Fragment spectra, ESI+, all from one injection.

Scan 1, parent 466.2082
(151.0754,100) C9H11O2+, (107.0495,19) C7H7O+, (287.1276,13) C17H19O4+ (C6H13NO5 lost), (85.0289,11) C4H5O2+, (149.0596,7) C9H9O2+, (127.0389,4) C6H7O3+
Assignment: Best ion formula, uncertain: C23H32NO9+. A better scan would help confirm this. Confidence 0.80. Retention 334 s.

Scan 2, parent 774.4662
(415.3211,100) C27H43O3+, (379.2980,28), (109.1016,26) C8H13+, (397.3104,22) C27H41O2+, (337.6565,10), (287.2017,9) C19H27O2+, (415.2690,7) C22H39O7+, (271.2047,6), (185.8848,5), (291.9863,5), (99.0805,5) C6H11O+, (304.2328,4)
Assignment: Best ion formula, uncertain: C39H68NO14+. A better scan would help confirm this. Confidence 0.57. Retention 335 s.
Candidates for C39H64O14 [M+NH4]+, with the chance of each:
0.10 CC(CCC1(O)OC2CC3C4CC=C5CC(OC6OC(CO)C(O)C(O)C6O)CCC5(C)C4CCC3(C)C2C1C)COC1OC(CO)C(O)C(O)C1O
0.90 none of these

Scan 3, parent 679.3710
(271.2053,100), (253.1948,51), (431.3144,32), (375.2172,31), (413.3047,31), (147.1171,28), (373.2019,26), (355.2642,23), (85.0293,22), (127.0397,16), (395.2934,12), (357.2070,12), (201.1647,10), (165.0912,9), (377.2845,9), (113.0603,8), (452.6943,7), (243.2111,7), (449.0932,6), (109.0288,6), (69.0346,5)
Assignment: Mass differences fit C12H20O10 to 355.2642. Small ions: 165.0912 C10H13O2+, 147.1171 C11H15+, 109.0288 C6H5O2+. Retention 336 s.

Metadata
Organism: Rohdea japonica
Mass spectrometer: Orbitrap Fusion
Study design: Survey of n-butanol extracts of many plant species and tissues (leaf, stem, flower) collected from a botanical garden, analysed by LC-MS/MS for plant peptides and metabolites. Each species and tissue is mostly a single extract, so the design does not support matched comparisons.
Material: leaf
Setting: botanical garden, adult live plants
Title: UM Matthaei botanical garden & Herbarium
Tags: Plant peptides
MassIVE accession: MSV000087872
